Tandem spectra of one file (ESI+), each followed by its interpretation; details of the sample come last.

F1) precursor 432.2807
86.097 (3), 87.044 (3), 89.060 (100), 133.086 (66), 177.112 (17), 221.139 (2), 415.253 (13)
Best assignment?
Mass differences fit NH3 to 415.253. Assigned ions: 415.253 C18H39O10+, 177.112 C8H17O4+, 133.086 C6H13O3+, 89.060 C4H9O2+. Likely Nonaethylene glycol, OCCOCCOCCOCCOCCOCCOCCOCCOCCO (C18H38O10, [M+NH4]+). Confidence 0.88. Observed at 2.6 min.
Possible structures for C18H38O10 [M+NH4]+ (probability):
- Nonaethylene glycol, OCCOCCOCCOCCOCCOCCOCCOCCOCCO (0.88)
- none of these (0.12)

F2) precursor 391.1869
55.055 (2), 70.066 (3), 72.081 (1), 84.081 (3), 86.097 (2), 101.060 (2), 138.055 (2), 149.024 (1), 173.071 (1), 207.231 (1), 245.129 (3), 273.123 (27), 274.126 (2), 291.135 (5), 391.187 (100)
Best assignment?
Low-mass fragments fit 86.097 C5H12N+, 84.081 C5H10N+, 70.066 C4H8N+. Formula candidates: C20H27N2O6+ (90% of fragment height). Observed at 2.6 min.

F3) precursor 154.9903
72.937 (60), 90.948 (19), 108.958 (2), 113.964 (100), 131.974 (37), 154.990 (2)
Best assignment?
Reads as inorganic or metal-containing ion. Confidence 0.80. Observed at 2.7 min.

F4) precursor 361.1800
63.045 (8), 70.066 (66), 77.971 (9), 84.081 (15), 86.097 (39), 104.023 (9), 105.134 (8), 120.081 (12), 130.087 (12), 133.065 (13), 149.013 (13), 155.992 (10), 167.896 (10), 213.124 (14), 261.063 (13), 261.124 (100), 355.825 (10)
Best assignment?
Low-mass fragments fit 86.097 C5H12N+, 84.081 C5H10N+, 70.066 C4H8N+. Observed at 2.7 min.

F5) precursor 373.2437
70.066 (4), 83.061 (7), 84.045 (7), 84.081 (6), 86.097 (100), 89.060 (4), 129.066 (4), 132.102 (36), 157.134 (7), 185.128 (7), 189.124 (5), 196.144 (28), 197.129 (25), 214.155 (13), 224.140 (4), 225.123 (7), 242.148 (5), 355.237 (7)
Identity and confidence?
Main product ions: 197.129 C10H17N2O2+, 196.144 C10H18N3O+, 132.102 C6H14NO2+, 86.097 C5H12N+. [M+H]+ of C17H32N4O5; a weak lead is Gln-Leu-Ile, CCC(C)C(NC(=O)C(CC(C)C)NC(=O)C(N)CCC(N)=O)C(=O)O or something close to it. Class: Carboxylic acids and derivatives. Confidence 0.51. Observed at 2.7 min.

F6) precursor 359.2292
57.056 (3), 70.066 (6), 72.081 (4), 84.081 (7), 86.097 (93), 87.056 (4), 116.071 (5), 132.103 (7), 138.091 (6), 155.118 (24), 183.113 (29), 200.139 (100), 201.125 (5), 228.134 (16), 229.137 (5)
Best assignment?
Fragment formulas: 200.139 C9H18N3O2+, 183.113 C9H15N2O2+, 86.097 C5H12N+. [M+H]+ of C16H30N4O5; a weak lead is Asn-Leu-Ile, CCC(C)C(NC(=O)C(CC(C)C)NC(=O)C(N)CC(N)=O)C(=O)O or something close to it. Confidence 0.52. Observed at 2.7 min.

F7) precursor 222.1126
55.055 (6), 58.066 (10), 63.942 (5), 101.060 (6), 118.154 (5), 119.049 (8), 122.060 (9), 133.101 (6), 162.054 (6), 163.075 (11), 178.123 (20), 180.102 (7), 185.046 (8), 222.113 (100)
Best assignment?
Mass differences fit C2H2O to 180.102, CO2 to 178.123. Assigned ions: 178.123 C11H16NO+, 163.075 C10H11O2+. Tentative composition C12H16NO3+. Confidence 0.86. Observed at 2.7 min.

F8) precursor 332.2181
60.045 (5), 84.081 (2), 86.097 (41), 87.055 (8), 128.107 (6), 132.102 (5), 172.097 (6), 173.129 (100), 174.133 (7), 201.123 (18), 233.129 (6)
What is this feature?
Assigned ions: 201.123 C9H17N2O3+, 173.129 C8H17N2O2+, 86.097 C5H12N+. [M+H]+ of C15H29N3O5; a weak lead is Ser-Ile-Leu, CCC(C)C(NC(=O)C(N)CO)C(=O)NC(CC(C)C)C(=O)O or something close to it. Class: Carboxylic acids and derivatives. Confidence 0.51. Observed at 2.7 min.
Possible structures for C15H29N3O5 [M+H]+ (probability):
- Ser-Ile-Ile, CCC(C)C(NC(=O)C(NC(=O)C(N)CO)C(C)CC)C(=O)O (0.16)
- Ser-Ile-Leu, CCC(C)C(NC(=O)C(N)CO)C(=O)NC(CC(C)C)C(=O)O (0.10)
- Ser-Leu-Leu, CC(C)CC(NC(=O)C(CC(C)C)NC(=O)C(N)CO)C(=O)O (0.04)
- Ser-Leu-Ile, CCC(C)C(NC(=O)C(CC(C)C)NC(=O)C(N)CO)C(=O)O (0.04)
- none of these (0.66)

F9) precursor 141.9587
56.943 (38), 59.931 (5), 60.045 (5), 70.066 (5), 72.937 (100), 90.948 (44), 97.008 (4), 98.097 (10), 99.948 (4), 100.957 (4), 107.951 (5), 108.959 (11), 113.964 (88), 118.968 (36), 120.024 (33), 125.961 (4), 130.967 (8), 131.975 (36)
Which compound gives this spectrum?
Reads as inorganic or metal-containing ion. Confidence 0.80. Observed at 2.8 min.

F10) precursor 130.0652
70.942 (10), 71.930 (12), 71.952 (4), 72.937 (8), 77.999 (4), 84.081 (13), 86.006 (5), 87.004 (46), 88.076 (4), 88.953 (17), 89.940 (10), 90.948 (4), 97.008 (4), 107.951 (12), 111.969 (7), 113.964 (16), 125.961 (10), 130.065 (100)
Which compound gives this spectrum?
Tentative composition C9H8N+. This ion alone may not settle the call. Some main peaks are unassigned, so the spectrum may be mixed. Observed at 2.8 min.

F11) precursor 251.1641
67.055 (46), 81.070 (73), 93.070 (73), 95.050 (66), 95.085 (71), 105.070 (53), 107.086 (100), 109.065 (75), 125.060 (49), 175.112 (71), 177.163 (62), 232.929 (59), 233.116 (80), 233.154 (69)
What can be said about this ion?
Mass differences fit H2O to 233.154, C2H2O3 to 177.163. Peaks explained: 109.065 C7H9O+, 107.086 C8H11+. Ion C15H23O3+, likely [M+H]+ of C15H22O3; structure open. Class: Prenol lipids. Confidence 0.77. Observed at 2.8 min.

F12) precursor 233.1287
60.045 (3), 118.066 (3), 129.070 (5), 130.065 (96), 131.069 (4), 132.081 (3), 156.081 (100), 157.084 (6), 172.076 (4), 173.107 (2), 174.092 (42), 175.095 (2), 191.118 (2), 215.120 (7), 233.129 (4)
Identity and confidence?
[M+H]+ of C13H16N2O2; best candidate, uncertain: N-acetyl-l-tryptophanol, CC(=O)NC(CO)Cc1c[nH]c2ccccc12. Confidence 0.62. Observed at 2.8 min.
Possible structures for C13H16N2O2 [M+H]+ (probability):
- N-acetyl-l-tryptophanol, CC(=O)NC(CO)Cc1c[nH]c2ccccc12 (0.62)
- none of these (0.38)

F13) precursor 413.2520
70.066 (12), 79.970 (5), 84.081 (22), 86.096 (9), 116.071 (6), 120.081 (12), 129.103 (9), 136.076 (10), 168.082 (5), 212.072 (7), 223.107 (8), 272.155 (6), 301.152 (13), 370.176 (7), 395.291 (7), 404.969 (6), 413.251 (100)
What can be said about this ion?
Low-mass fragments fit 120.081 C8H10N+, 84.081 C5H10N+, 70.066 C4H8N+. Observed at 2.8 min.

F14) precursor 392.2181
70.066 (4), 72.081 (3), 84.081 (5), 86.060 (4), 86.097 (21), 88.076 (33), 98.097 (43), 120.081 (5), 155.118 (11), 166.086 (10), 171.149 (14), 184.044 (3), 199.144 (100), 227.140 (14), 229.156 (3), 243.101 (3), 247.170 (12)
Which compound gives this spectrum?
Main product ions: 227.140 C11H19N2O3+, 199.144 C10H19N2O2+, 171.149 C9H19N2O+, 98.097 C6H12N+, 88.076 C4H10NO+, 86.097 C5H12N+. Tentative composition C20H30N3O5+. Confidence 0.62. Observed at 2.8 min.

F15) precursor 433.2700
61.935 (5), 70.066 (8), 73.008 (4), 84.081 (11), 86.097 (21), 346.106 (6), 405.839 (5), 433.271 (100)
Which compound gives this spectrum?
Low-mass fragments fit 86.097 C5H12N+, 84.081 C5H10N+, 70.066 C4H8N+. Formula candidates: C24H37N2O5+ (65% of fragment height). Observed at 2.8 min.

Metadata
Sample origin: Rattus norvegicus
MS platform: Q Exactive
Preparation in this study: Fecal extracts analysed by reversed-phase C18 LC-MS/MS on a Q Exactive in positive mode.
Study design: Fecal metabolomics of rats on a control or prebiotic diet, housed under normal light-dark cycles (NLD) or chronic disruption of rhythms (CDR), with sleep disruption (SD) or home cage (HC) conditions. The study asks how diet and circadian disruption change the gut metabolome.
Material: feces
Treatment: control diet
Data set: ONR Primary - Rat - fecal
